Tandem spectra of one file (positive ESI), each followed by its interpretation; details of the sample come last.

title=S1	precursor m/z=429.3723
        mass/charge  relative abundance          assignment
            85.0992                   3
           109.0977                   2
           121.0997                   2
           123.0788                   2
           136.0873                   3
           137.0946                   4
           149.0976                   7
           163.1116                   6          C11H15O+
           164.0834                  12        C10H12O2+•
           164.1135                   2
           165.0905                  71         C10H13O2+
           166.0921                   7
           175.1116                   2
           177.0892                   5
           179.1027                   2
           191.1073                   6
           201.1308                   2
           203.1396                   2
           205.1221                  10         C13H17O2+
           219.1361                   3
           233.1523                   1
           411.3622                   2
           427.3008                   4
           427.3725                   3
           429.3725                 100         precursor
$$$$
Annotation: Composition C29H49O2+; not identified further. This scan alone may not settle the call. It comes off at 815 s.

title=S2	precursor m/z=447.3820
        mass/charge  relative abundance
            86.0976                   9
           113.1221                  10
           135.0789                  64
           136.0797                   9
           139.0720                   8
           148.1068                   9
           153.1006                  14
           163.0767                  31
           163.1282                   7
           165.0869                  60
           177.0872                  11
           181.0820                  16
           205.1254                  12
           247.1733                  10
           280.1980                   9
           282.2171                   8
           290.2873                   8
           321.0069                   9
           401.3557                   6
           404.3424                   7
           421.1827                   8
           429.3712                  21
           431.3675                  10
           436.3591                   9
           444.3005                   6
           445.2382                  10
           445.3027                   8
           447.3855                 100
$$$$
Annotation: Mass differences fit H2O to 429.3712. Low-mass fragments fit 148.1068 C5H14N3O2+. No formula scored well. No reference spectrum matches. It comes off at 800 s.

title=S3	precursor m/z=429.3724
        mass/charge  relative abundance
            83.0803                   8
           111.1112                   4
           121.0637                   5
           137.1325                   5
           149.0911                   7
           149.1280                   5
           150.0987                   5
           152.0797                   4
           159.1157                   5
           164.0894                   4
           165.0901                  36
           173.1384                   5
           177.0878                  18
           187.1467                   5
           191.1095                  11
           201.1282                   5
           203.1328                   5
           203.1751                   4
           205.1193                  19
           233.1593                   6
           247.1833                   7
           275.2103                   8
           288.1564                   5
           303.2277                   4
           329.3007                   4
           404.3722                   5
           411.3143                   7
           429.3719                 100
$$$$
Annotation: Composition C29H49O2+; not identified further. It comes off at 799 s.

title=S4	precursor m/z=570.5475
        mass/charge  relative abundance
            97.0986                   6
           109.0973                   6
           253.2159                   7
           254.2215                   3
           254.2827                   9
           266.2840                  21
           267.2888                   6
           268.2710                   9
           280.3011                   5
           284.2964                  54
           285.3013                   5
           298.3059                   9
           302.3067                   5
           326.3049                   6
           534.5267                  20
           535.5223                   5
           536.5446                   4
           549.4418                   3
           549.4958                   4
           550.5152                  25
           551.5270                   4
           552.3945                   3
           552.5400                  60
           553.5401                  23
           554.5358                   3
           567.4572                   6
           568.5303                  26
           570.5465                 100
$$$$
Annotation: Composition C35H72NO4+; not identified further. This scan alone may not settle the call. It comes off at 810 s.

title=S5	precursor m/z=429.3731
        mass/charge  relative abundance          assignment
            83.0834                   2
           109.0996                   2
           121.0621                   1
           136.0870                   3
           137.0942                   2
           149.0932                   2
           159.1122                   1
           162.0701                   2
           163.1102                   6
           164.0823                  10        C10H12O2+•
           164.1158                   1
           165.0901                  55         C10H13O2+
           166.0945                   5
           173.1318                   1
           177.0910                   5         C11H13O2+
           187.1128                   2
           190.0969                   1
           191.1056                   5         C12H15O2+
           204.1149                   1
           205.1218                   7         C13H17O2+
           206.1212                   2
           219.1397                   3
           233.1556                   1
           359.3016                   1
           411.3629                   1
           427.3056                   1
           427.3710                   3
           429.3733                 100         precursor
$$$$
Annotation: Composition C29H49O2+; not identified further. This scan alone may not settle the call. It comes off at 816 s.

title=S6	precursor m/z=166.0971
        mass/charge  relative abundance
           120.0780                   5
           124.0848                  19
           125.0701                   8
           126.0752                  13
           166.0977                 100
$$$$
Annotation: Composition C8H12N3O+; not identified further. This scan alone may not settle the call. It comes off at 808 s.

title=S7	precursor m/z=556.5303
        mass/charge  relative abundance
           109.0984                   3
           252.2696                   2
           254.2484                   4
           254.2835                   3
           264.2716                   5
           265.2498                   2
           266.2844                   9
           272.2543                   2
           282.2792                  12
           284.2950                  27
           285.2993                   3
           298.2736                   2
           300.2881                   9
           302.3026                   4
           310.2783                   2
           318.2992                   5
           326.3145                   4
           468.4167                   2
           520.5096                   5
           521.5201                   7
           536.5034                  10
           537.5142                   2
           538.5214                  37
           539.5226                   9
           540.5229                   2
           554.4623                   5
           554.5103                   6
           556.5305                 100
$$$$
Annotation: Composition C34H70NO4+; not identified further. It comes off at 797 s.

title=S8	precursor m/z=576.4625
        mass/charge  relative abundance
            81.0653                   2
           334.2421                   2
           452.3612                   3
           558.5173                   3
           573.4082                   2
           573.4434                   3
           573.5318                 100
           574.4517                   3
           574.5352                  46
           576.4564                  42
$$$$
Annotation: Ion formula probably C33H63NNaO5+. Some main peaks are unassigned, so the spectrum may be mixed. It comes off at 813 s.

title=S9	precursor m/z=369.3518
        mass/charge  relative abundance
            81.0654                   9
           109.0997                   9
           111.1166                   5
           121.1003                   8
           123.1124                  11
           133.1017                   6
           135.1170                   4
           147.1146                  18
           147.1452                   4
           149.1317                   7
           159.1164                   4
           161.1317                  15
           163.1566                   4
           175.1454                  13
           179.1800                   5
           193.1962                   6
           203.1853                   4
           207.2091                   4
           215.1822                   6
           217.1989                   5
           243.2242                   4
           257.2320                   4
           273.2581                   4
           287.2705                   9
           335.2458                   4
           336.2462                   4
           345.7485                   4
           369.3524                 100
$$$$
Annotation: Composition C27H45+; not identified further. It comes off at 796 s.

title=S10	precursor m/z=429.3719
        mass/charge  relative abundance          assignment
            83.0810                   1
            85.0980                   2
            99.1181                   1
           119.0830                   2
           125.1332                   1
           149.0942                   2
           159.1128                   2
           162.0626                   1
           163.1107                   6          C11H15O+
           164.0827                   6        C10H12O2+•
           165.0901                  50         C10H13O2+
           166.0959                   5
           175.1125                   3
           177.0892                   7
           190.1322                   1
           191.1053                   4         C12H15O2+
           201.1262                   1
           205.1201                  11
           215.1467                   2
           219.1351                   3
           233.1592                   2
           261.1825                   2
           289.2253                   1
           303.2279                   1
           317.2471                   1
           359.2966                   1
           427.3100                   2
           429.3721                 100         precursor
$$$$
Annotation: Composition C29H49O2+; not identified further. This scan alone may not settle the call. It comes off at 814 s.

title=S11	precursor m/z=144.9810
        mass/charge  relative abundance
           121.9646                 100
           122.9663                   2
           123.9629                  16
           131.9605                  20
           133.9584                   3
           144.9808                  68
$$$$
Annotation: Reads as inorganic or metal-containing ion. It comes off at 803 s.

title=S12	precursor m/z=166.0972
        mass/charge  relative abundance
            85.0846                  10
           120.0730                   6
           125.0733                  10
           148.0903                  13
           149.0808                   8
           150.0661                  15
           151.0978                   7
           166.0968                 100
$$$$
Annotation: Ion formula probably C8H12N3O+. It comes off at 807 s.

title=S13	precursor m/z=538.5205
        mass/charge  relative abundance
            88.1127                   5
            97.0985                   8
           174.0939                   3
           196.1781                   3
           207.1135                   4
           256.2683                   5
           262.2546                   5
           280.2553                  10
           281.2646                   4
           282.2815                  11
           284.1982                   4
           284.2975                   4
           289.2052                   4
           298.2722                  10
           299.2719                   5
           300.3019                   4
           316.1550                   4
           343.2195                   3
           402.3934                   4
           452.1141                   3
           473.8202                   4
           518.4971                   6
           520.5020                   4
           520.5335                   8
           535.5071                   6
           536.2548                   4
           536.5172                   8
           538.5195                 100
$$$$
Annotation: Ion formula probably C34H68NO3+. It comes off at 817 s.

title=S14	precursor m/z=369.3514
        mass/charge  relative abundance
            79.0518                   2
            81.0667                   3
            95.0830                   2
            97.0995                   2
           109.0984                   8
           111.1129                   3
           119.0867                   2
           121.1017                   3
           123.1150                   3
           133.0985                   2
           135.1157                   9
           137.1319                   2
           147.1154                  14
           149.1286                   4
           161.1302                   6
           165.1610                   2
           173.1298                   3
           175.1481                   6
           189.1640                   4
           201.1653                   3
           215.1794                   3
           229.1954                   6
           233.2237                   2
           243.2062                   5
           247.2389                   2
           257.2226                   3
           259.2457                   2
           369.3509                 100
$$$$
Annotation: Composition C27H45+; not identified further. This scan alone may not settle the call. It comes off at 798 s.

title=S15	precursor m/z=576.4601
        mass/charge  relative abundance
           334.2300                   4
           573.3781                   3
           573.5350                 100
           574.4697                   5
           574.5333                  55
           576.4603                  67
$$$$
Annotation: Ion formula probably C33H63NNaO5+. Some main peaks are unassigned, so the spectrum may be mixed. It comes off at 812 s.

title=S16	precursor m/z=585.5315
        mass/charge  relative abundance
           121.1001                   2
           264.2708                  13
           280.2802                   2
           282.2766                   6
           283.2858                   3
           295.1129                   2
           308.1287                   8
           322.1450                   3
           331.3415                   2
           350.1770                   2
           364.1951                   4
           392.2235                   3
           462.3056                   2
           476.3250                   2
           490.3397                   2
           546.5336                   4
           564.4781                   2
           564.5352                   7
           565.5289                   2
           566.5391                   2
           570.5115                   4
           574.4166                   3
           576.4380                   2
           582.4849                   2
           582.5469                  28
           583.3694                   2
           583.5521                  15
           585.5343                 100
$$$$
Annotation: Ion formula probably C36H70N2NaO2+. Another ion of the same compound would help confirm this. It comes off at 810 s.

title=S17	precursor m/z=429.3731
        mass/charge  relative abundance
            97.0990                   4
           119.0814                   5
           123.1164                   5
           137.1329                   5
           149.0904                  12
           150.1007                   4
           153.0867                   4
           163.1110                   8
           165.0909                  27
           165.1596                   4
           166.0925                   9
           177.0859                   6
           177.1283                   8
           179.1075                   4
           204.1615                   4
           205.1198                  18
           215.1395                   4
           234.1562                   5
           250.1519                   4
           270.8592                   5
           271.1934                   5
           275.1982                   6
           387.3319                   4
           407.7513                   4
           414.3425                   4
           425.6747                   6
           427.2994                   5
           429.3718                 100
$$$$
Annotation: Ion formula probably C29H49O2+. It comes off at 800 s.

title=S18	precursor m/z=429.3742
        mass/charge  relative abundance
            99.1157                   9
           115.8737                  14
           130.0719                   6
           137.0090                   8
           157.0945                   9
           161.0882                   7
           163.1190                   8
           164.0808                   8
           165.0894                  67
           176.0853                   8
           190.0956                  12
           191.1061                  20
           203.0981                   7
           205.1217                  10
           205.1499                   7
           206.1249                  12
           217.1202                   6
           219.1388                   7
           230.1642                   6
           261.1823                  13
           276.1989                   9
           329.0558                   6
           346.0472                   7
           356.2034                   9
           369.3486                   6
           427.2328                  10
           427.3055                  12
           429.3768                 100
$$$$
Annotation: Low-mass fragments fit 99.1157 C7H15+. No formula scored well. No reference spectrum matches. It comes off at 802 s.

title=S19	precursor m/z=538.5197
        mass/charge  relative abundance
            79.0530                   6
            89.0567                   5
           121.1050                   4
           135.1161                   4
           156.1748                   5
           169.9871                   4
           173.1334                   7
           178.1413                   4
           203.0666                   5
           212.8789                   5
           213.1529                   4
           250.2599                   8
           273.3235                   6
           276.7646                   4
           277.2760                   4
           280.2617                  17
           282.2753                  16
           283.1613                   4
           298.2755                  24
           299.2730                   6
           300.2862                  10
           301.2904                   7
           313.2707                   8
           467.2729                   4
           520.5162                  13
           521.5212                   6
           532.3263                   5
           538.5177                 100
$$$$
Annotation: Ion formula probably C34H68NO3+. It comes off at 816 s.

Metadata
Sample origin: Mus musculus
Mass spectrometer: maXis
Preparation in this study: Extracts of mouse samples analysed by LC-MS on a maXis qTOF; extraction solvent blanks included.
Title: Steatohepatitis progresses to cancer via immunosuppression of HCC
Tags: HCC, NAFLD, NASH
